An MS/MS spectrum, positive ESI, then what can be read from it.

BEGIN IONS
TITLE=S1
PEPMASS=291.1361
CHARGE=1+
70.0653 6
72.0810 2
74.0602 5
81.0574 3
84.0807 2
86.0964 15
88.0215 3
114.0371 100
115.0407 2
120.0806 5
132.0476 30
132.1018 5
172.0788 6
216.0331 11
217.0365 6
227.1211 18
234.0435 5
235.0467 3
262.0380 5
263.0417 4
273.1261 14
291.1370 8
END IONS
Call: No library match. Formula candidates: C12H23N2O4S+ 0.64. Top candidate: [M+H]+ of C12H22N2O4S. Assuming C12H23N2O4S+: assigned ions: 273.1261 C12H21N2O3S+, 227.1211 C11H19N2OS+, 172.0788 C8H14NOS+, 132.1018 C6H14NO2+, 132.0476 C5H10NOS+, 120.0806 C8H10N+, 114.0371 C5H8NS+, 86.0964 C5H12N+, 74.0602 C3H8NO+, 70.0653 C4H8N+. Losses from the precursor: H2O to 273.1261, CH2O2 + H2O to 227.1211. Observed at 2.7 min.

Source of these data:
Source: Homo sapiens
Acquired on: Q Exactive
Study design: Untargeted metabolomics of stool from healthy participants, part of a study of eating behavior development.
Clinical group: healthy
Method: C18 RP-UHPLC, Q Exactive, positive mode
Material: stool
Extract: ethanol-water (9:1)
Project: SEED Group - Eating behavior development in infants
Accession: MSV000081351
